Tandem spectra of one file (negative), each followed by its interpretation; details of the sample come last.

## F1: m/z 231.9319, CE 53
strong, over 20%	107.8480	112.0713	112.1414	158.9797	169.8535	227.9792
Likely inorganic or metal-containing ion. The spectrum may be mixed. tR 0.4 min.

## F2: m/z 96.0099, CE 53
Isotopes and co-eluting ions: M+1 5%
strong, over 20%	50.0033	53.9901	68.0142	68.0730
Ion formula probably C4H2NO2-. tR 0.7 min.
Annotated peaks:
  50.0033 C3N- (CH2O2 lost)
  68.0142 C3H2NO- (CO lost)

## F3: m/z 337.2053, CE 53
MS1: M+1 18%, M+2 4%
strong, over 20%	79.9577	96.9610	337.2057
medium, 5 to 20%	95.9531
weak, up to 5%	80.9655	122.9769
Tentatively 2-tetradecoxyethyl hydrogen sulfate, CCCCCCCCCCCCCCOCCOS(=O)(=O)O or a related isomer (C16H34O5S, [M-H]-). tR 0.9 min.
Annotated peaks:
  96.9610 HO4S-
  337.2057 precursor
Candidates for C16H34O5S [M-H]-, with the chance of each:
  66% 2-tetradecoxyethyl hydrogen sulfate, CCCCCCCCCCCCCCOCCOS(=O)(=O)O
  34% not listed

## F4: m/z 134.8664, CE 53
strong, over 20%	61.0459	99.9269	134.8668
Likely inorganic or metal-containing ion. A better scan would help confirm this. The spectrum may be mixed. tR 0.2 min.

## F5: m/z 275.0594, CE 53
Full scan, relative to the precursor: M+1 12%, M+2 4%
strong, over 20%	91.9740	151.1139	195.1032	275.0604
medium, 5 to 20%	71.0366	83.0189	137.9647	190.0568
Ion formula probably C11H15O6S-. A better scan would help confirm this. tR 0.8 min.
Annotated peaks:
  151.1139 C10H15O-
  195.1032 C11H15O3- (SO3 lost)
  275.0604 precursor

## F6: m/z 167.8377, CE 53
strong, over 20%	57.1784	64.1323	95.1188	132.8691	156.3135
Likely inorganic or metal-containing ion. A better scan would help confirm this. tR 0.3 min.

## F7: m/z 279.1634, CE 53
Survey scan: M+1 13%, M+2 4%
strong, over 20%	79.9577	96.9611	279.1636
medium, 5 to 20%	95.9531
Reads as calcium adduct ion (CaC15H27O2-). tR 0.8 min.

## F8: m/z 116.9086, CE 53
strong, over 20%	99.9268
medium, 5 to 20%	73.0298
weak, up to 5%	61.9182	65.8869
Likely inorganic or metal-containing ion. The spectrum may be mixed. tR 0.2 min.

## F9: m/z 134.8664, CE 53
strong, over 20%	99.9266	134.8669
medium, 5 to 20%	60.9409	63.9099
Likely inorganic or metal-containing ion. A better scan would help confirm this. The spectrum may be mixed. tR 0.6 min.

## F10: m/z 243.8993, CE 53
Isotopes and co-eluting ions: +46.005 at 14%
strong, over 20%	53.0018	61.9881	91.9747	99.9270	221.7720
Likely inorganic or metal-containing ion. tR 0.3 min.

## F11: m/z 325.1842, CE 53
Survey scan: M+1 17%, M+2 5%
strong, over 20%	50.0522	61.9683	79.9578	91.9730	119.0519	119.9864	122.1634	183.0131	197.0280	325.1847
Ion formula probably C18H29O3S-. tR 0.3 min.
Annotated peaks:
  183.0131 C8H7O3S-
  197.0280 C9H9O3S-
  325.1847 precursor
Candidates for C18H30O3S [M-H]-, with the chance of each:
  28% Dodecylbenzenesulfonic acid, CCCCCCCCCCCCc1ccc(S(=O)(=O)O)cc1
  5% 4-dodecan-3-ylbenzenesulfonic acid, CCCCCCCCCC(CC)c1ccc(S(=O)(=O)O)cc1
  3% 4-dodecan-2-ylbenzenesulfonic acid, CCCCCCCCCCC(C)c1ccc(S(=O)(=O)O)cc1
  64% not listed

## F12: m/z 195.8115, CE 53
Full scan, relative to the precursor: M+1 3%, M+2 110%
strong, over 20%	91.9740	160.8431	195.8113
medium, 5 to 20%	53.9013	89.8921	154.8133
Likely inorganic or metal-containing ion. tR 0.5 min.

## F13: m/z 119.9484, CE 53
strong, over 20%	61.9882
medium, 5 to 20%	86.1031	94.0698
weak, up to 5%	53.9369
Likely inorganic or metal-containing ion. tR 0.2 min.

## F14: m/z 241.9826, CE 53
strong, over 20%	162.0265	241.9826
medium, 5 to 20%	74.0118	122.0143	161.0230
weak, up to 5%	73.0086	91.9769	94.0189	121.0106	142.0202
Ion formula probably C7H4F3O4S-. The selected precursor is its M+1 isotope peak. tR 0.8 min.

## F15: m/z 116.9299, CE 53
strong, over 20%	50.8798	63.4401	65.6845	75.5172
Likely inorganic or metal-containing ion. A better scan would help confirm this. The spectrum may be mixed. tR 0.6 min.

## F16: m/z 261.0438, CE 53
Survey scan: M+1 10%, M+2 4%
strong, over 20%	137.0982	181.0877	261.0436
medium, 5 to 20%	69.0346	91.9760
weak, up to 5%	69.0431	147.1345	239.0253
Ion formula probably C10H13O6S-. tR 0.7 min.
Annotated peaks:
  69.0346 C4H5O-
  137.0982 C9H13O-
  181.0877 C10H13O3- (SO3 lost)
  261.0436 precursor

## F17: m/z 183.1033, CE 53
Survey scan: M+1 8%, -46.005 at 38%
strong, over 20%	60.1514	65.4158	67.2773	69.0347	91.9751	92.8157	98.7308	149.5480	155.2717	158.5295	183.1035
Ion formula probably C10H15O3-. Much of the strong signal is not assigned to this ion. tR 0.8 min.

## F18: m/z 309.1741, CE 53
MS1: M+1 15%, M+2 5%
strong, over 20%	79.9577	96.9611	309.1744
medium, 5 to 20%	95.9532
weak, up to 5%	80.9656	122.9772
Tentatively C12-ae1s (tentative), CCCCCCCCCCCCOCCOS(=O)(=O)O or a related isomer (C14H30O5S, [M-H]-). Likely class: Organic sulfuric acids and derivatives. tR 0.9 min.
Annotated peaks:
  96.9611 HO4S-
  309.1744 precursor
Candidates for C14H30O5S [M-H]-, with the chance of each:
  64% C12-ae1s (tentative), CCCCCCCCCCCCOCCOS(=O)(=O)O
  36% not listed

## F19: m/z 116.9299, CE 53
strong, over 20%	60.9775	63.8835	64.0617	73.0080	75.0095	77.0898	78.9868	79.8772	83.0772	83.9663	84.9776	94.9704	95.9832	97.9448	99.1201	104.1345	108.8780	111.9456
Likely inorganic or metal-containing ion. tR 0.3 min.

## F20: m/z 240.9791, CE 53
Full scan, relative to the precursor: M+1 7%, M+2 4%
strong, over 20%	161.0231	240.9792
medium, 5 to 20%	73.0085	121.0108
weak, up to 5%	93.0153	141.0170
Likely formula C7H5F3O4S ([M-H]-, ion C7H4F3O4S-). tR 0.8 min.
Annotated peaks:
  161.0231 C7H4F3O- (SO3 lost)
  240.9792 precursor

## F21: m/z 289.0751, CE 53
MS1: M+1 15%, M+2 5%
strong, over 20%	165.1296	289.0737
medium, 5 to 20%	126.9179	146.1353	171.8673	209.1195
Ion formula probably C12H17O6S-. A better scan would help confirm this. tR 0.7 min.
Annotated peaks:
  165.1296 C11H17O-
  209.1195 C12H17O3- (SO3 lost)
  289.0737 precursor

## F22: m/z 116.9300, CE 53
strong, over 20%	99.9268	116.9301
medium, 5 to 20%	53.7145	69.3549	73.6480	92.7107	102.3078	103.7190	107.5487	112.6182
Likely inorganic or metal-containing ion. A better scan would help confirm this. The spectrum may be mixed. tR 0.5 min.

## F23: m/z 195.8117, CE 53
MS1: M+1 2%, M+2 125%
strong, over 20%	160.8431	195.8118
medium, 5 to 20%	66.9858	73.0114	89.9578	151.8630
Likely inorganic or metal-containing ion. tR 0.1 min.

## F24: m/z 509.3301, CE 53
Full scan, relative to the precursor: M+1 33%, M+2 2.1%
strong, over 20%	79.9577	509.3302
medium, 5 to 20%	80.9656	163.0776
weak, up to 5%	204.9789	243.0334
Likely formula C29H50O5S ([M-H]-, ion C29H49O5S-). Likely class: Prenol lipids. tR 0.7 min.
Annotated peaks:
  80.9656 HO3S-
  163.0776 C10H11O2-
  509.3302 precursor
Candidates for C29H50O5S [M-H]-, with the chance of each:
  21% Cc1c(C)c2c(c(C)c1OS(=O)(=O)O)CCC(C)(CCCC(C)CCCC(C)CCCC(C)C)O2 (in silico)
  79% not listed

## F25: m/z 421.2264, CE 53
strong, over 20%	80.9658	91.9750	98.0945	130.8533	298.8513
Tentatively Docusate, CCCCC(CC)COC(=O)CC(C(=O)OCC(CC)CCCC)S(=O)(=O)O or a related isomer (C20H38O7S, [M-H]-). tR 0.9 min.

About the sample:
Sample origin: Rattus norvegicus
Mass spectrometer: Thermo Q Exactive Orbitrap
Preparation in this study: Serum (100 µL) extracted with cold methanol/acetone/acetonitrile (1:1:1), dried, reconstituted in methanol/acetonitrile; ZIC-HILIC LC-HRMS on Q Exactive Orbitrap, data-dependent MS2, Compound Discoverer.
This injection: health: chronic social isolation (depression model); time: 3 weeks treatment; treatment: fluoxetine; dose: 15 mg/kg/day; material: serum
Dataset: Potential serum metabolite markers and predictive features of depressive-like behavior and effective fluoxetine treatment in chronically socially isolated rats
